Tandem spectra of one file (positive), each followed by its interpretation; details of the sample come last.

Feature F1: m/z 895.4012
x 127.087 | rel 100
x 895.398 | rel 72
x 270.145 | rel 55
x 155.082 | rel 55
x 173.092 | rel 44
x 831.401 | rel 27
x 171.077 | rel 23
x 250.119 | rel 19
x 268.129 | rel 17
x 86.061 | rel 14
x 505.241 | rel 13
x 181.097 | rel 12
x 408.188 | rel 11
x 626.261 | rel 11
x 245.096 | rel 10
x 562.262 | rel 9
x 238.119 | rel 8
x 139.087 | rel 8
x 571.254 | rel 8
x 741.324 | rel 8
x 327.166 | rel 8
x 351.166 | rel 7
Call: Main product ions: 831.401 C37H55N10O12+, 173.092 C7H13N2O3+, 171.077 C7H11N2O3+, 155.082 C7H11N2O2+, 127.087 C6H11N2O+, 86.061 C4H8NO+. Tentatively CSCCC(NC(=O)C1CCCN1C(=O)CNC(=O)C1CC(O)CN1C(=O)C1CCCN1C(=O)CNC(=O)C1CC(O)CN1C(=O)C1CCCN1C(=O)CN)C(=O)NCC(=O)O or a related isomer (C38H58N10O13S, [M+H]+). Estimated probability 0.52. RT = 1.4 min

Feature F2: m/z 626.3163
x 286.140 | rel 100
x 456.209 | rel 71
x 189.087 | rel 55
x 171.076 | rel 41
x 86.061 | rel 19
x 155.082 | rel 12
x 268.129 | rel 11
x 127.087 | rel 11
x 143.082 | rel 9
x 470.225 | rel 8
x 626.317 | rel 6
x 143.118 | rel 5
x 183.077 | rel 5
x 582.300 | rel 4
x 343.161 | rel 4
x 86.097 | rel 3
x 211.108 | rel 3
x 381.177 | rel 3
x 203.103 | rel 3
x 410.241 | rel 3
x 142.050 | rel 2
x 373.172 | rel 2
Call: Main product ions: 456.209 C19H30N5O8+, 286.140 C12H20N3O5+, 189.087 C7H13N2O4+, 171.076 C7H11N2O3+. Ion C27H44N7O10+, likely [M+H]+ of C27H43N7O10; structure open. Estimated probability 0.86. RT = 1.4 min

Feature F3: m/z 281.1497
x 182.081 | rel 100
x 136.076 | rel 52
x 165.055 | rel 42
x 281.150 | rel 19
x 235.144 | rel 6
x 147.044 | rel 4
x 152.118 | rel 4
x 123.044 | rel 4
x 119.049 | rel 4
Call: Ion C14H21N2O4+, likely [M+H]+ of C14H20N2O4; structure open. Estimated probability 0.95. RT = 1.4 min.
Ranked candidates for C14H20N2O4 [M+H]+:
Val-Tyr, CC(C)C(N)C(=O)NC(Cc1ccc(O)cc1)C(=O)O: 0.13
2-(5-aminopentanoylamino)-3-(4-hydroxyphenyl)propanoic acid, NCCCCC(=O)NC(Cc1ccc(O)cc1)C(=O)O: 0.09
Tyrosyl-Valine, CC(C)C(NC(=O)C(N)Cc1ccc(O)cc1)C(=O)O: 0.06
other: 0.72

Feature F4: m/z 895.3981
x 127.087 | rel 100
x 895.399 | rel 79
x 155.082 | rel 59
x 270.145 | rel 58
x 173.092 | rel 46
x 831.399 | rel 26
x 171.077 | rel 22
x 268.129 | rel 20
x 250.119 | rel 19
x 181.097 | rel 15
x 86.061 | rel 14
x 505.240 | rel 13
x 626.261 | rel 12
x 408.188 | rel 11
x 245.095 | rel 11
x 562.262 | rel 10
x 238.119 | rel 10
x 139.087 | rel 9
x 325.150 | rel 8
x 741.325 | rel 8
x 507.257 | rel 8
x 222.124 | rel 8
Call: Main product ions: 173.092 C7H13N2O3+, 155.082 C7H11N2O2+, 127.087 C6H11N2O+. Tentatively CSCCC(NC(=O)C1CCCN1C(=O)CNC(=O)C1CC(O)CN1C(=O)C1CCCN1C(=O)CNC(=O)C1CC(O)CN1C(=O)C1CCCN1C(=O)CN)C(=O)NCC(=O)O or a related isomer (C38H58N10O13S, [M+H]+). Estimated probability 0.52. RT = 1.4 min

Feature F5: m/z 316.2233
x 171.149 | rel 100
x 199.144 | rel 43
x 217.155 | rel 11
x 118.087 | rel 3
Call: Tentatively CC(C)C(N)C(=O)NC(C(=O)NC(C(=O)O)C(C)C)C(C)C or a related isomer (C15H29N3O4, [M+H]+). Estimated probability 0.51. RT = 1.4 min.
Ranked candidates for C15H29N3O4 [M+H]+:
CC(C)C(N)C(=O)NC(C(=O)NC(C(=O)O)C(C)C)C(C)C: 0.44
other: 0.56

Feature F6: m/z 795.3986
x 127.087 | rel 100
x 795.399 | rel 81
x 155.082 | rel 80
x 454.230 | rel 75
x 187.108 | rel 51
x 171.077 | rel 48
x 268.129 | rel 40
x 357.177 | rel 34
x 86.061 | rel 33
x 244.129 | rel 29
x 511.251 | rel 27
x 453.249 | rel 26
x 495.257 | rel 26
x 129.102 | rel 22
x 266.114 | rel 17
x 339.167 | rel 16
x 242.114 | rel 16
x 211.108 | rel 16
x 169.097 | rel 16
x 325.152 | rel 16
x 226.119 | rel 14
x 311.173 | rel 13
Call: Fragment formulas: 268.129 C12H18N3O4+, 187.108 C8H15N2O3+, 171.077 C7H11N2O3+, 155.082 C7H11N2O2+, 127.087 C6H11N2O+, 86.061 C4H8NO+. Ion formula probably C34H55N10O12+. Estimated probability 0.59. RT = 1.4 min

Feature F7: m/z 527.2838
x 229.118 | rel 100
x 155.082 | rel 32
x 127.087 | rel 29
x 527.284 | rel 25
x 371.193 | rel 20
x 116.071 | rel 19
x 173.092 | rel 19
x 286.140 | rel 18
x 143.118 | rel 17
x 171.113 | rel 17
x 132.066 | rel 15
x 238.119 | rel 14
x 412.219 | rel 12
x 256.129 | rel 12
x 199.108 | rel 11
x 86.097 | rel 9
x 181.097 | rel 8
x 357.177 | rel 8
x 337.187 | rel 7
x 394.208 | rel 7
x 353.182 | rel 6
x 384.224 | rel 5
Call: Ion formula probably C23H39N6O8+. Estimated probability 0.51. RT = 1.5 min

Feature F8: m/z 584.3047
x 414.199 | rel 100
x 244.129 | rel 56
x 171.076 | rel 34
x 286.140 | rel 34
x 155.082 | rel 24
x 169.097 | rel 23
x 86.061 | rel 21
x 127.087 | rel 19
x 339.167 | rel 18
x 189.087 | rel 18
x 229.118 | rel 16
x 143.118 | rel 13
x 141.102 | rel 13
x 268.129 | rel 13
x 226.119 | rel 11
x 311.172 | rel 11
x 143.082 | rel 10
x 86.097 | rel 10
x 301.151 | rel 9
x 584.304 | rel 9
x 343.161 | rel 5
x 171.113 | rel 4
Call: Fragment formulas: 414.199 C17H28N5O7+, 286.140 C12H20N3O5+, 244.129 C10H18N3O4+, 171.076 C7H11N2O3+. Ion formula probably C25H42N7O9+. Estimated probability 0.64. RT = 1.5 min

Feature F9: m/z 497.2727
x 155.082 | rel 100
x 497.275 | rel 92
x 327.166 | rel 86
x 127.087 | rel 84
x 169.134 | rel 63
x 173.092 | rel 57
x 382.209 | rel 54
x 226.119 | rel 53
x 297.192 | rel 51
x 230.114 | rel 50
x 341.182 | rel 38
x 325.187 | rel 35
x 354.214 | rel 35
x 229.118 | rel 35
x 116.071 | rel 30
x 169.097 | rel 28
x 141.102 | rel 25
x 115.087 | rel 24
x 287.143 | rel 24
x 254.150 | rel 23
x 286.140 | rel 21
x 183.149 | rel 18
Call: Ion formula probably C22H37N6O7+. This scan alone may not settle the call. Estimated probability 0.66. RT = 1.5 min

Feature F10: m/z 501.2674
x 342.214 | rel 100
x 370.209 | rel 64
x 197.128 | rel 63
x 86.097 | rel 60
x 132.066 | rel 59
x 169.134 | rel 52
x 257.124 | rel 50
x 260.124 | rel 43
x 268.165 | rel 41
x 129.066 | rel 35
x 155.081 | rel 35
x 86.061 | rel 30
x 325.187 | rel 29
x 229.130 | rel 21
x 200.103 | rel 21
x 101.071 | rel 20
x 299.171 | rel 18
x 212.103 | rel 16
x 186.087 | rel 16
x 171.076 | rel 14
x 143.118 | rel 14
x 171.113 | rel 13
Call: Ion C21H37N6O8+, likely [M+H]+ of C21H36N6O8; structure open. Estimated probability 0.81. RT = 1.5 min

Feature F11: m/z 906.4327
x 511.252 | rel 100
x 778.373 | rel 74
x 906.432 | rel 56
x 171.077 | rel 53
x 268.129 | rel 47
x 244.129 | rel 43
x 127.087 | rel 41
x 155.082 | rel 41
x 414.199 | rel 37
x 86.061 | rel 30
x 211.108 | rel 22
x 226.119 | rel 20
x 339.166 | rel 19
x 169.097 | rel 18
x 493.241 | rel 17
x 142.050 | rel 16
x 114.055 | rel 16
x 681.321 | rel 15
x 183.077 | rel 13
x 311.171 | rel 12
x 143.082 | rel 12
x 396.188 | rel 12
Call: Ion formula probably C39H60N11O14+. Estimated probability 0.52. RT = 1.5 min

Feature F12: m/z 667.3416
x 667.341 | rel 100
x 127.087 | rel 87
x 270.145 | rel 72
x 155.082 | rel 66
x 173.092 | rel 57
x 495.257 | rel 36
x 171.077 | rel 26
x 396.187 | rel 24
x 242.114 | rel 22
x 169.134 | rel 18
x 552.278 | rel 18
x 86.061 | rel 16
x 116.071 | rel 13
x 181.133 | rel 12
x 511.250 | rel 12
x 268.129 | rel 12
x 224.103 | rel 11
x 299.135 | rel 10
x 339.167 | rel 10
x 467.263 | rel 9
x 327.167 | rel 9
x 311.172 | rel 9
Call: Ion formula probably C29H47N8O10+. Estimated probability 0.56. RT = 1.5 min

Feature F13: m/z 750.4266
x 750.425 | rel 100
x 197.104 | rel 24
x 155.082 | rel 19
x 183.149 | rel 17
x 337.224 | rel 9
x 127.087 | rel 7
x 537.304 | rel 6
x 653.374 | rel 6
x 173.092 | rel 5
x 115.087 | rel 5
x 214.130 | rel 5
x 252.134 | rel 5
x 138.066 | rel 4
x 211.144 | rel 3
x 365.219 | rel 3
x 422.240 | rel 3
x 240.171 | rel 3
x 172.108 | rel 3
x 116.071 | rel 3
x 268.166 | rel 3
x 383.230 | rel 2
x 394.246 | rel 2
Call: Ion C33H56N11O9+, likely [M+H]+ of C33H55N11O9; structure open. Class: Polypeptides. Estimated probability 0.83. RT = 1.5 min

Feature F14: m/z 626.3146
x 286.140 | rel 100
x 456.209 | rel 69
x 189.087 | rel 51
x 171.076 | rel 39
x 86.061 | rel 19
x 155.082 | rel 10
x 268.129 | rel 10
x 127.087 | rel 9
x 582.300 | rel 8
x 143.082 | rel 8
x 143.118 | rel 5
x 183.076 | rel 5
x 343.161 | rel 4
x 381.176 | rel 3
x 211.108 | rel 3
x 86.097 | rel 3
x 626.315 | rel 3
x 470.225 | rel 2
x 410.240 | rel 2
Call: Ion C27H44N7O10+, likely [M+H]+ of C27H43N7O10; structure open. Estimated probability 0.86. RT = 1.5 min

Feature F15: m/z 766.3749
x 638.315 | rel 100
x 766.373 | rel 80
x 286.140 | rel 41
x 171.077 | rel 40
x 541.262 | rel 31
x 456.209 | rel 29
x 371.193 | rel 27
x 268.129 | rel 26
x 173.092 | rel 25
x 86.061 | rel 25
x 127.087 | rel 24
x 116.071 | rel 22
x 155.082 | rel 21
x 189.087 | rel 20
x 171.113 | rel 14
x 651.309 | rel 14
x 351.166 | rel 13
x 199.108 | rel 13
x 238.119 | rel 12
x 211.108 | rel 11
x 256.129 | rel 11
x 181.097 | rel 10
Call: Ion formula probably C33H52N9O12+. Estimated probability 0.56. RT = 1.5 min

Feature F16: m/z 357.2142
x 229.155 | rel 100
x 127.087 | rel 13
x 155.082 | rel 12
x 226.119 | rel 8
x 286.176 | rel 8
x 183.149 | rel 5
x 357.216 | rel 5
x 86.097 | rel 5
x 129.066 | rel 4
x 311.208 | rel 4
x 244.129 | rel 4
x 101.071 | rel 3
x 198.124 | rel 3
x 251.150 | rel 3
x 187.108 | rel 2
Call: Tentatively CCC(C)C(NC(=O)C1CCCN1C(=O)CNC(=O)C(C)N)C(=O)O or a related isomer (C16H28N4O5, [M+H]+). Class: Polypeptides. Estimated probability 0.52. RT = 1.5 min.
Ranked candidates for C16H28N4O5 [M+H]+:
CCC(C)C(NC(=O)C1CCCN1C(=O)CNC(=O)C(C)N)C(=O)O: 0.34
CC(C)CC(NC(=O)C1CCCN1C(=O)CNC(=O)C(C)N)C(=O)O (in silico): 0.04
other: 0.62

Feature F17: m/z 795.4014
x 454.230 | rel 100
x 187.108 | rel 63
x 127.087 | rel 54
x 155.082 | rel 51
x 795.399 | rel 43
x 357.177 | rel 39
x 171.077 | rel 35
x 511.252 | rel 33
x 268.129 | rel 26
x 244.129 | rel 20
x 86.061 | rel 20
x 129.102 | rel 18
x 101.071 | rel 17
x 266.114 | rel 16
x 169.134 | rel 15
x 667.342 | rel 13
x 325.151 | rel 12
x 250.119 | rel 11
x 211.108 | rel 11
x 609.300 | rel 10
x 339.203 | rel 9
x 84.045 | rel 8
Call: Ion formula probably C34H55N10O12+. Estimated probability 0.59. RT = 1.5 min

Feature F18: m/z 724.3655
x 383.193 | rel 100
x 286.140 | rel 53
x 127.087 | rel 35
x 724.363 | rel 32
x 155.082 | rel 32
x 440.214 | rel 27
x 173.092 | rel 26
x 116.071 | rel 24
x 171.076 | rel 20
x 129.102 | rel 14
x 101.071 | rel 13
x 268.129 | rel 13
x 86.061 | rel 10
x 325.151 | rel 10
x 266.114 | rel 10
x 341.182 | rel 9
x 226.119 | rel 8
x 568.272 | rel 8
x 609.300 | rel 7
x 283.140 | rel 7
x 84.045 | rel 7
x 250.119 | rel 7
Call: Assigned ions: 286.140 C12H20N3O5+, 173.092 C7H13N2O3+, 155.082 C7H11N2O2+, 127.087 C6H11N2O+. Ion formula probably C31H50N9O11+. Estimated probability 0.51. RT = 1.5 min

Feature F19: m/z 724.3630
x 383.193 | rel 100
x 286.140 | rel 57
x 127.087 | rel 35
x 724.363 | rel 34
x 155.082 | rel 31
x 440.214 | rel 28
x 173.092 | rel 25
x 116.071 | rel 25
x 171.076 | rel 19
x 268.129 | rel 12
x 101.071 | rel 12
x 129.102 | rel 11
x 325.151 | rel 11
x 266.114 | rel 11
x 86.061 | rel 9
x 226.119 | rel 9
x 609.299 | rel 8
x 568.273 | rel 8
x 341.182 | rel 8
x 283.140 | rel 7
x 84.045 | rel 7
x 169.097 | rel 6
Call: Main product ions: 286.140 C12H20N3O5+, 127.087 C6H11N2O+. Ion formula probably C31H50N9O11+. Estimated probability 0.51. RT = 1.5 min

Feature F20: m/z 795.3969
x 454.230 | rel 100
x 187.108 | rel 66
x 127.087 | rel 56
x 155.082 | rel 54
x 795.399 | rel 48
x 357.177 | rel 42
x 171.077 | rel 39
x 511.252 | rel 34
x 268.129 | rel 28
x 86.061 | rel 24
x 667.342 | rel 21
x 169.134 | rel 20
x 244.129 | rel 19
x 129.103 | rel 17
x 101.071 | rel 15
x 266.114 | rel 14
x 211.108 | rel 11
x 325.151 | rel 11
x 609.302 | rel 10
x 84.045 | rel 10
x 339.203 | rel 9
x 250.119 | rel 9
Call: Fragment formulas: 187.108 C8H15N2O3+, 171.077 C7H11N2O3+, 155.082 C7H11N2O2+, 127.087 C6H11N2O+. Ion formula probably C34H55N10O12+. Estimated probability 0.59. RT = 1.5 min

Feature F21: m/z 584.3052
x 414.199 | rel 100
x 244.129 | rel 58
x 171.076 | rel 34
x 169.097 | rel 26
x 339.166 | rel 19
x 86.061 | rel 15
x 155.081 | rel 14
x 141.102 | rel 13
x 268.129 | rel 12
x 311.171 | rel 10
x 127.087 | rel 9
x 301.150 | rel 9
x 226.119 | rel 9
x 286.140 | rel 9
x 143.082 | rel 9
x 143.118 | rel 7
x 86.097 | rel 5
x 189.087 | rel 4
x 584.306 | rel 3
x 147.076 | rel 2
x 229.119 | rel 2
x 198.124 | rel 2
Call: Ion formula probably C25H42N7O9+. Estimated probability 0.64. RT = 1.6 min

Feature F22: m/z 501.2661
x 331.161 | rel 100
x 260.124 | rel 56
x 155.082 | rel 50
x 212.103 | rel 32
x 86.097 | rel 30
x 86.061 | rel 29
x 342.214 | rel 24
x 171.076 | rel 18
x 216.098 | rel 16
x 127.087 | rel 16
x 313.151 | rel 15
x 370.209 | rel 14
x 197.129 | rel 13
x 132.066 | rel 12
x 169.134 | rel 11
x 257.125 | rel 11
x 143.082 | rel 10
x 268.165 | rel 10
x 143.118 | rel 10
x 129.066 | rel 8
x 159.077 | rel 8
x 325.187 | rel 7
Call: Ion C21H37N6O8+, likely [M+H]+ of C21H36N6O8; structure open. Class: Polypeptides. Estimated probability 0.88. RT = 1.6 min

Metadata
Sample origin: Alteromonas
MS platform: Q Exactive
Sample metadata: extract: PPL SPE, not acidified; medium: iron-free medium; genotype: wild type
Study: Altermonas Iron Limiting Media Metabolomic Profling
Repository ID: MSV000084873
